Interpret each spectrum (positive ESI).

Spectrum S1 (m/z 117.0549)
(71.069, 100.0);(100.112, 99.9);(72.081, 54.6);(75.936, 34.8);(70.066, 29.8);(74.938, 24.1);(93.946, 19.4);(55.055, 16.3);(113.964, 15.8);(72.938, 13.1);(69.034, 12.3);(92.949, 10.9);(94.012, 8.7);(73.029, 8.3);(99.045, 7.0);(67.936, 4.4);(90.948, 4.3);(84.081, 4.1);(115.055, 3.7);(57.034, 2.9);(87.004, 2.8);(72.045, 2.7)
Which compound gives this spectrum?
Fragments with one fitting formula: 99.045 C5H7O2+, 73.029 C3H5O2+, 69.034 C4H5O+, 55.055 C4H7+. Retention 0.2 min.

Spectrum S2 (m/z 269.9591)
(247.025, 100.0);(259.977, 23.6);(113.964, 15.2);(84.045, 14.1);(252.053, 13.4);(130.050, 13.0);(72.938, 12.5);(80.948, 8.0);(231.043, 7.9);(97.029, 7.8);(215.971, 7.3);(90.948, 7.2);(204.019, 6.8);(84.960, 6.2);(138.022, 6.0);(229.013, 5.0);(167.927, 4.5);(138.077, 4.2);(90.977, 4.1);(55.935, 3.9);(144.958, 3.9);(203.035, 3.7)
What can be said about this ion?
Unassigned. Retention 0.4 min.

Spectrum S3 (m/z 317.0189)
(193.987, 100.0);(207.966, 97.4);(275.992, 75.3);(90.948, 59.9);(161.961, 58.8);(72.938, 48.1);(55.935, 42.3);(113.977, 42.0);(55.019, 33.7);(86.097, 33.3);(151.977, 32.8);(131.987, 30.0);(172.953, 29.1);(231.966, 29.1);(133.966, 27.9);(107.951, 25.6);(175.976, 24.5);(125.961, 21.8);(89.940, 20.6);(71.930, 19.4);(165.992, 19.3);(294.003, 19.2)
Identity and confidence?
Reads as inorganic or metal-containing ion. Retention 0.5 min.

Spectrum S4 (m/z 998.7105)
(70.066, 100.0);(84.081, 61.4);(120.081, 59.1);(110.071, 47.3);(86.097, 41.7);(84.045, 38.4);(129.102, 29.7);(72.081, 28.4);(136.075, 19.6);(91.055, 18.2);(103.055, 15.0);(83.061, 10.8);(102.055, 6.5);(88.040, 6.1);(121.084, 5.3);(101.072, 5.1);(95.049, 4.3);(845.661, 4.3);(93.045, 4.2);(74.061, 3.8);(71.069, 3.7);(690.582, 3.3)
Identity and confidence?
Fragments with one fitting formula: 129.102 C6H13N2O+, 120.081 C8H10N+, 110.071 C5H8N3+, 103.055 C8H7+, 102.055 C4H8NO2+, 101.072 C4H9N2O+, 91.055 C7H7+, 88.040 C3H6NO2+, 86.097 C5H12N+, 84.081 C5H10N+, 84.045 C4H6NO+, 83.061 C4H7N2+, 72.081 C4H10N+, 70.066 C4H8N+. Commonly read as 120.081 (phenylalanine immonium), 110.071 (histidine immonium), 91.055 (benzyl or tropylium), though other structures fit. Retention 4.7 min.

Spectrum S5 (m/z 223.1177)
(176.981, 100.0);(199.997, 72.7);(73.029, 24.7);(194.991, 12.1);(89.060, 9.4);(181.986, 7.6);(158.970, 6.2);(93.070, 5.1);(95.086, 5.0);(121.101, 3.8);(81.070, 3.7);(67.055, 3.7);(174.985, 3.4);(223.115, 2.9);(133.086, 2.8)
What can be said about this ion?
The ion is C9H19O6+. Much of the strong signal is not assigned to this ion. Retention 4.8 min.

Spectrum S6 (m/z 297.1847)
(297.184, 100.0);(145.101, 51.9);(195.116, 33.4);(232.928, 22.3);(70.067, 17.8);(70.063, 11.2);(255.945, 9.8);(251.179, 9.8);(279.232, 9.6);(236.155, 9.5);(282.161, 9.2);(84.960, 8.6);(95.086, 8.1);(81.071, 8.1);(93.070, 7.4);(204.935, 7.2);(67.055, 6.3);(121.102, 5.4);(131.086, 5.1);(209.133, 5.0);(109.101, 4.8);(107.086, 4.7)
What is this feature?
Losses from the precursor: CH2O2 to 251.179. Fragments with one fitting formula: 145.101 C11H13+, 131.086 C10H11+, 121.102 C9H13+, 109.101 C8H13+, 107.086 C8H11+, 95.086 C7H11+, 93.070 C7H9+, 81.071 C6H9+, 67.055 C5H7+. Retention 5.0 min.

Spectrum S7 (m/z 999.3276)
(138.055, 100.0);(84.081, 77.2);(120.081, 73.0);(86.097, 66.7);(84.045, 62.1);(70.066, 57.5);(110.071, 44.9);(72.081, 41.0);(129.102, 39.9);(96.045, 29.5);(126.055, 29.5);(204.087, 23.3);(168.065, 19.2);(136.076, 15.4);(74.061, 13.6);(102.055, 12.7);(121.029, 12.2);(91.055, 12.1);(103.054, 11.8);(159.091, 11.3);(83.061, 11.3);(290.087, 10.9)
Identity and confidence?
Fragments with one fitting formula: 120.081 C8H10N+, 110.071 C5H8N3+, 103.054 C8H7+, 102.055 C4H8NO2+, 96.045 C5H6NO+, 91.055 C7H7+, 86.097 C5H12N+, 84.081 C5H10N+, 84.045 C4H6NO+, 83.061 C4H7N2+, 74.061 C3H8NO+, 72.081 C4H10N+, 70.066 C4H8N+. Commonly read as 120.081 (phenylalanine immonium), 110.071 (histidine immonium), 86.097 (leucine or isoleucine immonium), though other structures fit. Retention 5.1 min.

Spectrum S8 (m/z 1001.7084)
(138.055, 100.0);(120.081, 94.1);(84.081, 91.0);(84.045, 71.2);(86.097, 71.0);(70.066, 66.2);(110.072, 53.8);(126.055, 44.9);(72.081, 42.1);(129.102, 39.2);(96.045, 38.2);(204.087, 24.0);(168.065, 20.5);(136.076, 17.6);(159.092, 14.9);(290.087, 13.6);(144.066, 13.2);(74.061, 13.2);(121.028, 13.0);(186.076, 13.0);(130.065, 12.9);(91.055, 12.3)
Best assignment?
Fragments with one fitting formula: 159.092 C10H11N2+, 144.066 C6H10NO3+, 136.076 C8H10NO+, 130.065 C9H8N+, 120.081 C8H10N+, 110.072 C5H8N3+, 96.045 C5H6NO+, 91.055 C7H7+, 86.097 C5H12N+, 84.081 C5H10N+, 84.045 C4H6NO+, 74.061 C3H8NO+, 72.081 C4H10N+, 70.066 C4H8N+. Commonly read as 136.076 (tyrosine immonium), 120.081 (phenylalanine immonium), 110.072 (histidine immonium), though other structures fit. Retention 5.2 min.

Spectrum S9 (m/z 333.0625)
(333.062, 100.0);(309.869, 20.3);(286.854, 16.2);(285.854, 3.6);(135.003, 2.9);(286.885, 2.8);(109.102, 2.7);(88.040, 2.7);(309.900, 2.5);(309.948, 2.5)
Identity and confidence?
Reads as inorganic or metal-containing ion. Retention 5.3 min.

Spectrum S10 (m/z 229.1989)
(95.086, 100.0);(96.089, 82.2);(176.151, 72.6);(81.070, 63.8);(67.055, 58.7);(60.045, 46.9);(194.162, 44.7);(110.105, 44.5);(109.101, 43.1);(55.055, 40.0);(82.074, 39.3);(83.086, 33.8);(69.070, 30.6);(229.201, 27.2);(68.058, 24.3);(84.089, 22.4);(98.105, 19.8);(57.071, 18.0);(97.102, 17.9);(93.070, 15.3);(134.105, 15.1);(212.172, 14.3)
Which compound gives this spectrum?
The ion is C13H26NO2+. The selected precursor is its M+1 isotope peak. Retention 5.4 min.

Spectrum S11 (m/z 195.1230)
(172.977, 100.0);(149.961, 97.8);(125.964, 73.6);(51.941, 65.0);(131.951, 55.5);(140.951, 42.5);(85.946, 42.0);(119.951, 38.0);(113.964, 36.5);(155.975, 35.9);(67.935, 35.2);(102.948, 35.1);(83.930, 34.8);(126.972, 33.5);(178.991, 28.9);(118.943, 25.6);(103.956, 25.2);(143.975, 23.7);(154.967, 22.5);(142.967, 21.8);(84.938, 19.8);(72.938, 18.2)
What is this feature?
Reads as inorganic or metal-containing ion. Retention 5.9 min.

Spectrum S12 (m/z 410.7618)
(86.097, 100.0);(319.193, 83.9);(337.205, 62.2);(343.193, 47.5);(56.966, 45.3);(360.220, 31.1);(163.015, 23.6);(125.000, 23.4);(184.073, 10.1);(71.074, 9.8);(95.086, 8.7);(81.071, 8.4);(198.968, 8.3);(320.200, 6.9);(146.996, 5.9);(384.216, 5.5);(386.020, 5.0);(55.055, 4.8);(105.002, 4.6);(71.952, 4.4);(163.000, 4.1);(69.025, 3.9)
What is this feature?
Fragments with one fitting formula: 95.086 C7H11+, 86.097 C5H12N+, 81.071 C6H9+. Retention 7.0 min.

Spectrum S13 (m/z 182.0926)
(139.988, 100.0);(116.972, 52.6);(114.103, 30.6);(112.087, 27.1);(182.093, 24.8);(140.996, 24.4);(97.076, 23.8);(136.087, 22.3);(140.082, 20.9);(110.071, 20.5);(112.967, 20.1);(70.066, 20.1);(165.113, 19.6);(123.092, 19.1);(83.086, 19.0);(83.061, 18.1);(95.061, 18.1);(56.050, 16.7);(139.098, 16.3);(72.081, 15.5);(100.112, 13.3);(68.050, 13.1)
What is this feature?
Best ion formula, uncertain: C8H12N3O2+. This spectrum alone may not be enough to confirm it. Retention 10.1 min.
Ranked candidates for C8H11N3O2 [M+H]+: CC1NC(C(=O)O)Cc2[nH]cnc21, p=0.24; CC1(C(=O)O)Cc2nc[nH]c2CN1, p=0.04; none of these, p=0.72
Annotated peaks: m/z 182.093 C8H12N3O2+ precursor; m/z 140.082 C6H10N3O+ (loss of C2H2O); m/z 136.087 C7H10N3+ (loss of CH2O2); m/z 123.092 C7H11N2+ (loss of CHNO2); m/z 112.087 C5H10N3+ (loss of C3H2O2); m/z 110.071 C5H8N3+ (loss of C3H4O2); m/z 97.076 C5H9N2+ (loss of C3H3NO2); m/z 95.061 C5H7N2+ (loss of C3H5NO2); m/z 83.086 C6H11+ (loss of C2HN3O2); m/z 83.061 C4H7N2+ (loss of C4H5NO2); m/z 72.081 C4H10N+ (loss of C4H2N2O2); m/z 70.066 C4H8N+ (loss of C4H4N2O2); m/z 68.050 C4H6N+ (loss of C4H6N2O2); m/z 56.050 C3H6N+ (loss of C5H6N2O2)

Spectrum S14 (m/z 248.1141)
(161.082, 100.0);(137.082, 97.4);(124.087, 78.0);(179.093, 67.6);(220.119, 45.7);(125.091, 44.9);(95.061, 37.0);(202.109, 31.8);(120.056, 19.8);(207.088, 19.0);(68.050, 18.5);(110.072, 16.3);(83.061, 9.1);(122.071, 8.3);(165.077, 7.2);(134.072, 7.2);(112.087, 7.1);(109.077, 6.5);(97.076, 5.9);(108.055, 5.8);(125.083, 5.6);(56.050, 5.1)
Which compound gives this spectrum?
Best ion formula, uncertain: C11H14N5O2+. Retention 10.5 min.
Annotated peaks: m/z 220.119 C10H14N5O+ (loss of CO); m/z 207.088 C9H11N4O2+ (loss of C2H3N); m/z 202.109 C10H12N5+ (loss of CH2O2); m/z 179.093 C8H11N4O+ (loss of C3H3NO); m/z 165.077 C7H9N4O+ (loss of C4H5NO); m/z 161.082 C8H9N4+ (loss of C3H5NO2); m/z 137.082 C6H9N4+ (loss of C5H5NO2); m/z 134.072 C7H8N3+ (loss of C4H6N2O2); m/z 125.083 C5H9N4+ (loss of C6H5NO2); m/z 124.087 C6H10N3+ (loss of C5H4N2O2); m/z 122.071 C6H8N3+ (loss of C5H6N2O2); m/z 120.056 C6H6N3+ (loss of C5H8N2O2); m/z 112.087 C5H10N3+ (loss of C6H4N2O2); m/z 110.072 C5H8N3+ (loss of C6H6N2O2); m/z 109.077 C6H9N2+ (loss of C5H5N3O2); m/z 108.055 C5H6N3+ (loss of C6H8N2O2); m/z 97.076 C5H9N2+ (loss of C6H5N3O2); m/z 95.061 C5H7N2+ (loss of C6H7N3O2); m/z 83.061 C4H7N2+ (loss of C7H7N3O2); m/z 68.050 C4H6N+ (loss of C7H8N4O2); m/z 56.050 C3H6N+ (loss of C8H8N4O2)

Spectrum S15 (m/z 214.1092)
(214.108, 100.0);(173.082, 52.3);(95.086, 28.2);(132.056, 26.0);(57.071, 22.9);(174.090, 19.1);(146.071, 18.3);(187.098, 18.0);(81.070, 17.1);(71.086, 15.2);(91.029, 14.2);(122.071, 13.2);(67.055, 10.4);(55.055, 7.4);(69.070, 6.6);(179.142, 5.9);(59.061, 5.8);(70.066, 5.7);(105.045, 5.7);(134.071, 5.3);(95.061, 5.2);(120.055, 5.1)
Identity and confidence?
Best ion formula, uncertain: C11H12N5+. Retention 10.6 min.
Annotated peaks: m/z 214.108 C11H12N5+ precursor; m/z 187.098 C10H11N4+ (loss of HCN); m/z 174.090 C9H10N4+•; m/z 173.082 C9H9N4+ (loss of C2H3N); m/z 146.071 C8H8N3+ (loss of C3H4N2); m/z 134.071 C7H8N3+ (loss of C4H4N2); m/z 132.056 C7H6N3+ (loss of C4H6N2); m/z 122.071 C6H8N3+ (loss of C5H4N2); m/z 105.045 C6H5N2+ (loss of C5H7N3); m/z 95.061 C5H7N2+ (loss of C6H5N3); m/z 91.029 C5H3N2+ (loss of C6H9N3); m/z 81.070 C6H9+ (loss of C5H3N5); m/z 70.066 C4H8N+ (loss of C7H4N4); m/z 69.070 C5H9+ (loss of C6H3N5); m/z 67.055 C5H7+ (loss of C6H5N5); m/z 59.061 C2H7N2+ (loss of C9H5N3); m/z 55.055 C4H7+ (loss of C7H5N5)

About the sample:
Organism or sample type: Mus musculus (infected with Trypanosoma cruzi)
Acquired on: Q Exactive
This injection: method: polar C18, positive mode, Q Exactive; treatment: carnitine; material: blood plasma; health: acute Chagas disease; latitude and longitude as deposited: 35.19 N, 97.44 W; extract: methanol (100%)
Project: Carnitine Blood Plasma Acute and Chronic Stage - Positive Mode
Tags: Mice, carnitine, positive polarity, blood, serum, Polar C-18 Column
